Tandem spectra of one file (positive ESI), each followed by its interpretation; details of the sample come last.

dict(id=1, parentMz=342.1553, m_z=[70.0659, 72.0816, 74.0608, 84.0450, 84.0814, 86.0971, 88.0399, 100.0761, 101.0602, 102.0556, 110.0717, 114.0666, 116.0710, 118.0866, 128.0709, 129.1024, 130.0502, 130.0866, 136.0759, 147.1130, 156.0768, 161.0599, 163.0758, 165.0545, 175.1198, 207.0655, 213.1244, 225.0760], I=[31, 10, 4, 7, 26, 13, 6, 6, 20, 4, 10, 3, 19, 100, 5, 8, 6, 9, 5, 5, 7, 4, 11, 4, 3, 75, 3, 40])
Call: Best ion formula, uncertain: C16H24NO7+. Retention time: 450 s.
Annotated peaks: 70.0659 = C4H8N+ | 72.0816 = C4H10N+ | 74.0608 = C3H8NO+ | 84.0450 = C4H6NO+ | 84.0814 = C5H10N+ | 86.0971 = C5H12N+ | 88.0399 = C3H6NO2+ | 100.0761 = C5H10NO+ | 101.0602 = C5H9O2+ | 116.0710 = C5H10NO2+ | 118.0866 = C5H12NO2+ | 128.0709 = C6H10NO2+ | 130.0502 = C5H8NO3+ | 130.0866 = C6H12NO2+ | 136.0759 = C8H10NO+ | 161.0599 = C10H9O2+ | 163.0758 = C10H11O2+ | 207.0655 = C11H11O4+ | 225.0760 = C11H13O5+

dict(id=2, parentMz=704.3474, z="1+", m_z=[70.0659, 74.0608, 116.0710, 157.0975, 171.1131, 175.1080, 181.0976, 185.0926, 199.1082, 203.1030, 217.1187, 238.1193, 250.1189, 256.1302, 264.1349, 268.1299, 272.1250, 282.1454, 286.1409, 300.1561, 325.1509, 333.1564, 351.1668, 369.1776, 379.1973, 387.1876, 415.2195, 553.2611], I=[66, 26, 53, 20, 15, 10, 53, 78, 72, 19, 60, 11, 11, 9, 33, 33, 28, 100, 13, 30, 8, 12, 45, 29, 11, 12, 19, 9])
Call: Best ion formula, uncertain: C29H50N7O13+. Retention time: 448 s.
Annotated peaks: 70.0659 = C4H8N+ | 74.0608 = C3H8NO+ | 116.0710 = C5H10NO2+ | 157.0975 = C7H13N2O2+ | 171.1131 = C8H15N2O2+ | 175.1080 = C7H15N2O3+ | 181.0976 = C9H13N2O2+ | 185.0926 = C8H13N2O3+ | 199.1082 = C9H15N2O3+ | 203.1030 = C8H15N2O4+ | 217.1187 = C9H17N2O4+ | 238.1193 = C11H16N3O3+ | 250.1189 = C12H16N3O3+ | 264.1349 = C13H18N3O3+ | 268.1299 = C12H18N3O4+ | 282.1454 = C13H20N3O4+ | 300.1561 = C13H22N3O5+

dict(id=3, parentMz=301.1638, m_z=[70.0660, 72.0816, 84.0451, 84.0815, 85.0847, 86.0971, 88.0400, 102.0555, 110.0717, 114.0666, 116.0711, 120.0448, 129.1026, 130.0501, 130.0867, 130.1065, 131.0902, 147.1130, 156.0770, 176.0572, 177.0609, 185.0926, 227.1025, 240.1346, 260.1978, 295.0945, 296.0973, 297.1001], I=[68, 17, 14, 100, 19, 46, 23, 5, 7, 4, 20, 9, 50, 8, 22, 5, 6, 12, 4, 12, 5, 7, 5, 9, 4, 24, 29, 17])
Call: By mass alone: 147.1130 C6H15N2O2+, 116.0711 C5H10NO2+, 102.0555 C4H8NO2+, 88.0400 C3H6NO2+, 86.0971 C5H12N+, 84.0815 C5H10N+, 84.0451 C4H6NO+, 72.0816 C4H10N+, 70.0660 C4H8N+. Often a marker: 86.0971 (leucine or isoleucine immonium), 84.0815 (lysine or pipecolate immonium), 70.0660 (proline immonium); isomers are possible. Retention time: 445 s.

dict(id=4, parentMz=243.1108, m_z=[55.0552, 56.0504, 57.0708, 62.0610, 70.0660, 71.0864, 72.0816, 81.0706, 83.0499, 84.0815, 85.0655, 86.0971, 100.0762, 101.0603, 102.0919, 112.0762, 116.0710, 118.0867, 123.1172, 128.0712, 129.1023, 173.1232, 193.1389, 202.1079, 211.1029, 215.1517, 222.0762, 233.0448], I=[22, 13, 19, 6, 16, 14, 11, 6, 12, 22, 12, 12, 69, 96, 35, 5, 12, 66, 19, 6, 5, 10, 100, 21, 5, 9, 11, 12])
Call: Precursor loses C2H8NO4P to 102.0919. By mass alone: 123.1172 C9H15+, 118.0867 C5H12NO2+, 116.0710 C5H10NO2+, 102.0919 C5H12NO+, 101.0603 C5H9O2+, 100.0762 C5H10NO+, 86.0971 C5H12N+, 85.0655 C5H9O+, 84.0815 C5H10N+, 83.0499 C5H7O+, 81.0706 C6H9+, 72.0816 C4H10N+, 71.0864 C5H11+, 70.0660 C4H8N+, 62.0610 C2H8NO+, 57.0708 C4H9+, 56.0504 C3H6N+, 55.0552 C4H7+. Often a marker: 84.0815 (lysine or pipecolate immonium), 70.0660 (proline immonium); isomers are possible. Retention time: 428 s.

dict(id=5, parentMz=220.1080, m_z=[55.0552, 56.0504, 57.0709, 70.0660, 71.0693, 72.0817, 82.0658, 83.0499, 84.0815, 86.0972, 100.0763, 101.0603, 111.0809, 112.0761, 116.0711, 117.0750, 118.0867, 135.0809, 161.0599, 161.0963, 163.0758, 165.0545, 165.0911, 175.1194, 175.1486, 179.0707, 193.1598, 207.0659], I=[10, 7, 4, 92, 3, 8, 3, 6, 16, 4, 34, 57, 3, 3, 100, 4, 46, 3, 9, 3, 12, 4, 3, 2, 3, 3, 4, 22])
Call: Best ion formula, uncertain: C11H14N3O2+. Retention time: 434 s.
Annotated peaks: 55.0552 = C4H7+ | 56.0504 = C3H6N+ | 57.0709 = C4H9+ | 70.0660 = C4H8N+ | 72.0817 = C4H10N+ | 83.0499 = C5H7O+ | 84.0815 = C5H10N+ | 100.0763 = C5H10NO+ | 101.0603 = C5H9O2+ | 116.0711 = C5H10NO2+ | 161.0599 = C10H9O2+ loss of CH5N3 | 163.0758 = C10H11O2+ loss of CH3N3

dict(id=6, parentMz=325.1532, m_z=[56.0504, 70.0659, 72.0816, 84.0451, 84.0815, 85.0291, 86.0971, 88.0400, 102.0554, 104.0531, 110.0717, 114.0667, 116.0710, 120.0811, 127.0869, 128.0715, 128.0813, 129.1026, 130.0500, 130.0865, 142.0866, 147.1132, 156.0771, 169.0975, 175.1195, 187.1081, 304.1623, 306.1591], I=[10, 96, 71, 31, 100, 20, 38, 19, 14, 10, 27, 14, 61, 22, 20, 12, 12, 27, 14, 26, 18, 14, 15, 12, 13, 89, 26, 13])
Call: By mass alone: 147.1132 C6H15N2O2+, 130.0500 C5H8NO3+, 128.0715 C6H10NO2+, 120.0811 C8H10N+, 116.0710 C5H10NO2+, 102.0554 C4H8NO2+, 88.0400 C3H6NO2+, 86.0971 C5H12N+, 85.0291 C4H5O2+, 84.0815 C5H10N+, 84.0451 C4H6NO+, 72.0816 C4H10N+, 70.0659 C4H8N+, 56.0504 C3H6N+. Often a marker: 120.0811 (phenylalanine immonium), 86.0971 (leucine or isoleucine immonium), 84.0815 (lysine or pipecolate immonium); isomers are possible. Retention time: 441 s.

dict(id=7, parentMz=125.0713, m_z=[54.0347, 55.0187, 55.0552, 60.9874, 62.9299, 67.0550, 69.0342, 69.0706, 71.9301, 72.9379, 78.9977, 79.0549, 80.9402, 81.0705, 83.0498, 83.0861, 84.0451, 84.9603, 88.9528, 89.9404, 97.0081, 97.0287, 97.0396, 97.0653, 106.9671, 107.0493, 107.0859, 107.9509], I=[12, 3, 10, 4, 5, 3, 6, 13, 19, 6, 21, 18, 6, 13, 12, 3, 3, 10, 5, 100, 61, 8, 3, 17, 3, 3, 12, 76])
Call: Best ion formula, uncertain: C6H9N2O+. This spectrum alone may not be enough to confirm it. Some main peaks are unassigned, so the spectrum may be mixed. Retention time: 451 s.

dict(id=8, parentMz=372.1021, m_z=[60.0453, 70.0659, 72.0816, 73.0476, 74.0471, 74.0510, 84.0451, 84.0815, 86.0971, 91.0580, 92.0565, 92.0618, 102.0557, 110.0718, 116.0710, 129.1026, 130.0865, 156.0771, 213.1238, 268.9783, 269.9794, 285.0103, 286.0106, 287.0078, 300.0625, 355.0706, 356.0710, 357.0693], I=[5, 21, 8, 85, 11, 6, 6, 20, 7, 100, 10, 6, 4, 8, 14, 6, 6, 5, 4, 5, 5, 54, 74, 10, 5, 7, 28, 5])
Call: By mass alone: 116.0710 C5H10NO2+, 86.0971 C5H12N+, 84.0815 C5H10N+, 84.0451 C4H6NO+, 72.0816 C4H10N+, 70.0659 C4H8N+. Often a marker: 84.0815 (lysine or pipecolate immonium), 70.0659 (proline immonium); isomers are possible. Retention time: 441 s.

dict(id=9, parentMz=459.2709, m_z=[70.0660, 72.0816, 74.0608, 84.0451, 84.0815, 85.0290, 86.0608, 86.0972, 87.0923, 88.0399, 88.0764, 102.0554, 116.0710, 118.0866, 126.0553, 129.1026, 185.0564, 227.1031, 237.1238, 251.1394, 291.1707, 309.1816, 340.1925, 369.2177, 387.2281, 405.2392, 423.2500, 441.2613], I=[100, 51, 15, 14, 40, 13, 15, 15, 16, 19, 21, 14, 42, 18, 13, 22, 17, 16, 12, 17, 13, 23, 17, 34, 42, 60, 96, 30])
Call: Precursor loses H2O to 441.2613, 2 H2O to 423.2500, 3 H2O to 405.2392. Tentative formulas, best first: C22H39N2O8+ 0.62. Top candidate: [M+H]+ of C22H38N2O8. Assuming C22H39N2O8+: fragments: 441.2613 C22H37N2O7+, 423.2500 C22H35N2O6+, 405.2392 C22H33N2O5+, 387.2281 C22H31N2O4+, 369.2177 C22H29N2O3+, 340.1925 C21H26NO3+, 309.1816 C16H25N2O4+, 251.1394 C13H19N2O3+, 237.1238 C12H17N2O3+, 227.1031 C10H15N2O4+, 185.0564 C7H9N2O4+, 129.1026 C6H13N2O+, 126.0553 C6H8NO2+, 118.0866 C5H12NO2+, 116.0710 C5H10NO2+, 102.0554 C4H8NO2+, 88.0764 C4H10NO+, 88.0399 C3H6NO2+, 87.0923 C4H11N2+, 86.0972 C5H12N+, 86.0608 C4H8NO+, 85.0290 C4H5O2+, 84.0815 C5H10N+, 84.0451 C4H6NO+, 74.0608 C3H8NO+, 72.0816 C4H10N+, 70.0660 C4H8N+. Retention time: 448 s.

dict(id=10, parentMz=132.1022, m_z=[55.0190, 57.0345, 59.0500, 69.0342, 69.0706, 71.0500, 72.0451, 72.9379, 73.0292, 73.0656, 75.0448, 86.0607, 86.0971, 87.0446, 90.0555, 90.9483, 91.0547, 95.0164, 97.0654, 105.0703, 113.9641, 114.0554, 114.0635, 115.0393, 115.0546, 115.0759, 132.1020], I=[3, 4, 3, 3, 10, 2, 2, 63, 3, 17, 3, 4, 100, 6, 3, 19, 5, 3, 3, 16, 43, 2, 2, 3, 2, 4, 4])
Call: Likely formula C6H13NO2 ([M+H]+, ion C6H14NO2+). Some main peaks are unassigned, so the spectrum may be mixed. Retention time: 432 s.

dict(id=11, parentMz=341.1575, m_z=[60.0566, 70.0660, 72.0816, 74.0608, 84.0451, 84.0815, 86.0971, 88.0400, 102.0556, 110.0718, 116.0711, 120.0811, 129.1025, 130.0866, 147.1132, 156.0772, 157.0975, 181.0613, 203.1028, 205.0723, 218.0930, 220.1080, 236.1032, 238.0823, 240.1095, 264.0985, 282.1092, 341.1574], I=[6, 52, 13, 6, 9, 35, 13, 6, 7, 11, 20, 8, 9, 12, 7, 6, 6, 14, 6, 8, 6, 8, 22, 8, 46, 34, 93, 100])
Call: By mass alone: 156.0772 C6H10N3O2+, 147.1132 C6H15N2O2+, 120.0811 C8H10N+, 116.0711 C5H10NO2+, 102.0556 C4H8NO2+, 88.0400 C3H6NO2+, 86.0971 C5H12N+, 84.0815 C5H10N+, 84.0451 C4H6NO+, 74.0608 C3H8NO+, 72.0816 C4H10N+, 70.0660 C4H8N+. Often a marker: 84.0815 (lysine or pipecolate immonium), 70.0660 (proline immonium); isomers are possible. Tentative formulas, best first: C13H21N6O5+ 0.49. Retention time: 440 s.

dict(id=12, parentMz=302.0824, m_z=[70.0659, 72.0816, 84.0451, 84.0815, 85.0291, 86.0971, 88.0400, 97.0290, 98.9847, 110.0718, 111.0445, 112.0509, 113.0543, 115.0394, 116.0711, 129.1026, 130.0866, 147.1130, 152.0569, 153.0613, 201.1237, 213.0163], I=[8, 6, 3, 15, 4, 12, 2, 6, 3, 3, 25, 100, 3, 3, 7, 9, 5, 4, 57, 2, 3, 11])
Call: By mass alone: 116.0711 C5H10NO2+, 97.0290 C5H5O2+, 86.0971 C5H12N+, 84.0815 C5H10N+, 72.0816 C4H10N+, 70.0659 C4H8N+. Often a marker: 84.0815 (lysine or pipecolate immonium); isomers are possible. Retention time: 454 s.

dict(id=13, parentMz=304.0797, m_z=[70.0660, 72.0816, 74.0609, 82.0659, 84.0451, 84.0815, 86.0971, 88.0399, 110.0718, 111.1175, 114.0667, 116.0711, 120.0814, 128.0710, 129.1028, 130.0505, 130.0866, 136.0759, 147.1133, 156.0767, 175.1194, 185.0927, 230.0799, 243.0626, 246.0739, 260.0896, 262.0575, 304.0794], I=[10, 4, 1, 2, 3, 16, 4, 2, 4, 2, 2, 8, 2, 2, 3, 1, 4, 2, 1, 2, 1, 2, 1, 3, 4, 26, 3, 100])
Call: Precursor loses CO2 to 260.0896. By mass alone: 156.0767 C6H10N3O2+, 147.1133 C6H15N2O2+, 130.0505 C5H8NO3+, 120.0814 C8H10N+, 116.0711 C5H10NO2+, 88.0399 C3H6NO2+, 86.0971 C5H12N+, 84.0815 C5H10N+, 84.0451 C4H6NO+, 82.0659 C5H8N+, 74.0609 C3H8NO+, 72.0816 C4H10N+, 70.0660 C4H8N+. Often a marker: 84.0815 (lysine or pipecolate immonium), 70.0660 (proline immonium); isomers are possible. Tentative formulas, best first: C13H15NNaO6+ 0.23. Retention time: 454 s.

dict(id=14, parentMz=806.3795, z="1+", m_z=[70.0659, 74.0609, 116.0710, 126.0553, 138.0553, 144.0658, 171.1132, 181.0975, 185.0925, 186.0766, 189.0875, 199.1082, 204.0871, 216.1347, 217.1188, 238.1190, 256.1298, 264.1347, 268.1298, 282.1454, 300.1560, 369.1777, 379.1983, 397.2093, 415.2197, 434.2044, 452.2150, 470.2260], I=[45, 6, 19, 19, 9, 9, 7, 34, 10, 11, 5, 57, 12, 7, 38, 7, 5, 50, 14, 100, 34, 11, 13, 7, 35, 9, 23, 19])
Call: By mass alone: 144.0658 C6H10NO3+, 116.0710 C5H10NO2+, 74.0609 C3H8NO+, 70.0659 C4H8N+. Often a marker: 70.0659 (proline immonium); isomers are possible. Retention time: 439 s.

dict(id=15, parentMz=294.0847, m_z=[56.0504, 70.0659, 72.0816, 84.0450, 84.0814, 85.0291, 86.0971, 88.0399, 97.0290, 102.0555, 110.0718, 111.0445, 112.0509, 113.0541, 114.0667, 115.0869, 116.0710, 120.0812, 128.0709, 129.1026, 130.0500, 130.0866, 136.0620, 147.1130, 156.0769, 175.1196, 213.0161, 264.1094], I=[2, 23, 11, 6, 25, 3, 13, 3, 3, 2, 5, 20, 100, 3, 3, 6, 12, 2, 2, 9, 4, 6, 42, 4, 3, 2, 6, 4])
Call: By mass alone: 116.0710 C5H10NO2+, 115.0869 C5H11N2O+, 86.0971 C5H12N+, 84.0814 C5H10N+, 84.0450 C4H6NO+, 72.0816 C4H10N+, 70.0659 C4H8N+. Often a marker: 84.0814 (lysine or pipecolate immonium), 70.0659 (proline immonium); isomers are possible. Retention time: 443 s.

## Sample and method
Organism: Mus musculus
Mass spectrometer: Q-Exactive
Study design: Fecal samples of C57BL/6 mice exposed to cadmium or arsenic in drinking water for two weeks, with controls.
Sample: strain: C57BL/6; material: feces; time: 2 weeks exposure; method: nanoLC Q-Exactive positive DDA; medium: drinking water
Dataset: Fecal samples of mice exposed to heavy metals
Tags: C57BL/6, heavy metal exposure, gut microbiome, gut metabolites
